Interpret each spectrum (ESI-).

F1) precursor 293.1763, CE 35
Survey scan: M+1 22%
ms2 = [(59.014, 3), (61.988, 3), (71.014, 17, "C3H3O2-"), (78.919, 27), (79.957, 5), (96.960, 95), (99.009, 2), (136.089, 21, "C9H12O-•"), (164.084, 2), (168.929, 3), (177.092, 6, "C11H13O2-"), (192.115, 16, "C12H16O2-•"), (193.160, 29, "C13H21O-"), (205.123, 4), (213.056, 4), (220.147, 50, "C14H20O2-•"), (221.154, 100, "C14H21O2- (C3H4O2 lost)"), (236.105, 41, "C13H16O4-•"), (249.186, 5), (293.179, 16)]
Likely CC(C)(C)C1=CC(O)(CCC(=O)O)C=C(C(C)(C)C)C1=O or a close isomer (C17H26O4, [M-H]-). Confidence 0.81. tR 0.9 min.
Ranked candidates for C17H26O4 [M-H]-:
  CC(C)(C)C1=CC(O)(CCC(=O)O)C=C(C(C)(C)C)C1=O: 47%
  not listed: 53%

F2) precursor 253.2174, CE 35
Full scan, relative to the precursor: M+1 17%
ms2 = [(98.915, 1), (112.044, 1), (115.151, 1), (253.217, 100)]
Tentative composition C16H29O2-. Possibly formed in the source. tR 1.0 min.

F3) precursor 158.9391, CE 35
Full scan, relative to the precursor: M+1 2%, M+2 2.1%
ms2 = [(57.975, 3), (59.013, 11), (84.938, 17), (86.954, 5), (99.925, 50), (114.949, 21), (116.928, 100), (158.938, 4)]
Likely inorganic or metal-containing ion. Confidence 0.80. tR 0.9 min.

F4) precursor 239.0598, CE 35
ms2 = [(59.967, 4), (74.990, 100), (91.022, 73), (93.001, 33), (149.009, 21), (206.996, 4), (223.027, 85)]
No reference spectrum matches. Tentative formulas, best first: C8H15O6S-, score 0.71. Top candidate: [M-H]- of C8H16O6S. Under C8H15O6S-: peaks explained: 223.027 C7H11O6S-, 149.009 C4H5O6-, 93.001 C2H5O2S-, 91.022 C3H7OS-, 74.990 C2H3OS-. Precursor loses C6H10O4 to 93.001. tR 0.9 min.

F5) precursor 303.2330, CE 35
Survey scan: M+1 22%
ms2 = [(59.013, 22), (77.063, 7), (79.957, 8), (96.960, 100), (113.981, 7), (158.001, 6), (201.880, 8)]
Tentative composition C20H31O2-. Much of the strong signal is not assigned to this ion. tR 1.0 min.

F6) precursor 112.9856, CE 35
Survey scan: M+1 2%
ms2 = [(40.019, 4), (41.003, 4), (68.995, 100, "CF3- (CO2 lost)")]
Tentatively Trifluoroacetic acid, O=C(O)C(F)(F)F or a related isomer (C2HF3O2, [M-H]-). Likely class: Carboxylic acids and derivatives. Confidence 0.52. tR 0.9 min.
Ranked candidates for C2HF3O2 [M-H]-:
  Trifluoroacetic acid, O=C(O)C(F)(F)F: 49%
  not listed: 51%

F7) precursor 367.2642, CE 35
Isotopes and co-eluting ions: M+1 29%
ms2 = [(96.960, 3), (177.128, 100, "C12H17O-"), (178.131, 92)]
Likely 2,2'-Methylenebis(6-tert-butyl-4-ethylphenol), CCc1cc(Cc2cc(CC)cc(C(C)(C)C)c2O)c(O)c(C(C)(C)C)c1 or a close isomer (C25H36O2, [M-H]-). A better scan would help confirm this. Confidence 0.73. tR 0.9 min.
Ranked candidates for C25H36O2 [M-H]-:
  2,2'-Methylenebis(6-tert-butyl-4-ethylphenol), CCc1cc(Cc2cc(CC)cc(C(C)(C)C)c2O)c(O)c(C(C)(C)C)c1: 27%
  not listed: 73%

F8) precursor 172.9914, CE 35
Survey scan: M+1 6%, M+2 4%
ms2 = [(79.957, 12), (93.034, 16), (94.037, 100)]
Ion formula C6H5O4S-; adduct and structure open. Much of the strong signal is not assigned to this ion. tR 0.9 min.

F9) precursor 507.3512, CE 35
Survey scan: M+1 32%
ms2 = [(79.957, 4), (95.952, 3), (96.960, 100, "HO4S-"), (97.959, 3), (98.955, 9), (126.905, 23), (135.008, 7), (163.003, 11), (196.215, 3), (223.254, 2), (344.828, 18), (457.010, 3), (478.308, 7)]
Tentative composition C30H51O4S-. A better scan would help confirm this. Confidence 0.81. tR 0.9 min.

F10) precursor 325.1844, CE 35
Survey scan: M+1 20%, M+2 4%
ms2 = [(79.957, 7), (119.050, 2), (170.004, 3), (183.011, 100, "C8H7O3S-"), (184.015, 70), (185.007, 4), (185.022, 22), (197.027, 10, "C9H9O3S-"), (198.031, 8), (199.038, 5), (232.037, 2), (247.060, 2)]
Likely formula C18H30O3S ([M-H]-, ion C18H29O3S-). A better scan would help confirm this. Confidence 0.93. tR 0.9 min.
Ranked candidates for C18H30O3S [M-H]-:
  4-dodecan-2-ylbenzenesulfonic acid, CCCCCCCCCCC(C)c1ccc(S(=O)(=O)O)cc1: 22%
  4-dodecan-3-ylbenzenesulfonic acid, CCCCCCCCCC(CC)c1ccc(S(=O)(=O)O)cc1: 21%
  Dodecylbenzenesulfonic acid, CCCCCCCCCCCCc1ccc(S(=O)(=O)O)cc1: 4%
  not listed: 53%

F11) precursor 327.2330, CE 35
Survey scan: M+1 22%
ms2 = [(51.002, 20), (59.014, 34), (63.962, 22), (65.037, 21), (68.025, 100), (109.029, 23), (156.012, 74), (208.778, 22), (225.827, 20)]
Ion formula C22H31O2-; adduct and structure open. A better scan would help confirm this. Much of the strong signal is not assigned to this ion. tR 1.0 min.

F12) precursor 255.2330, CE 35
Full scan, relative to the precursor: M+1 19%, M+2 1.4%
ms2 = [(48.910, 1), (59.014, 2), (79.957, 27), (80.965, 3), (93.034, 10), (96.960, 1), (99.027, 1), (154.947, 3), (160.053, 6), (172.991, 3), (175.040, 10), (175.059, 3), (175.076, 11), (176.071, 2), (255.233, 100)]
Ion formula C16H31O2-; adduct and structure open. A better scan would help confirm this. tR 0.9 min.

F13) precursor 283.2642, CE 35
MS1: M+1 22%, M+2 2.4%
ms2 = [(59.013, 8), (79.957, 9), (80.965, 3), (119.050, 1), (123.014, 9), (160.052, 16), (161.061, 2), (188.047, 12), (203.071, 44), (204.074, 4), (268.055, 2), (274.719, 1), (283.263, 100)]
Tentative composition C18H35O2-. tR 0.9 min.

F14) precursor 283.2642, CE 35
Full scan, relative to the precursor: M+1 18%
ms2 = [(59.013, 100, "C2H3O2-"), (60.017, 8), (79.957, 7), (138.019, 4), (161.055, 2), (189.051, 3), (203.070, 3), (204.074, 7), (205.050, 12)]
Likely formula C18H36O2 ([M-H]-, ion C18H35O2-). Confidence 0.84. tR 0.9 min.
Ranked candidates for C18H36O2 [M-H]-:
  Palmityl acetate, CCCCCCCCCCCCCCCCOC(C)=O: 16%
  not listed: 84%

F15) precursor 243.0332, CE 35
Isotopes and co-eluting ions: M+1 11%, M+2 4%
ms2 = [(79.957, 48), (80.965, 62, "HO3S-"), (108.021, 20, "C6H4O2-•"), (164.084, 14), (165.091, 100)]
Tentative composition C10H11O5S-. Confidence 0.73. tR 0.9 min.
Ranked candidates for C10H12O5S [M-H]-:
  2-(4-methoxycarbonylphenyl)ethanesulfonic acid, COC(=O)c1ccc(CCS(=O)(=O)O)cc1: 14%
  not listed: 86%

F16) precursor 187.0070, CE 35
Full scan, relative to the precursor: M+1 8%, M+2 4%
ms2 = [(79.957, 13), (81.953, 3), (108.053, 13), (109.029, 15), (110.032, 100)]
Likely formula C7H8O4S ([M-H]-, ion C7H7O4S-). Much of the strong signal is not assigned to this ion. tR 0.9 min.

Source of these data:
Sample origin: Homo sapiens
Instrument: Thermo Orbitrap Fusion Lumos Tribrid
Clinical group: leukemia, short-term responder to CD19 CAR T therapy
Treatment: CD19 CAR T cell therapy
Method: HILIC negative
Time: day 28 after CAR T infusion
Material: bone marrow serum
This injection: sample source: Bone marrow serum
Project: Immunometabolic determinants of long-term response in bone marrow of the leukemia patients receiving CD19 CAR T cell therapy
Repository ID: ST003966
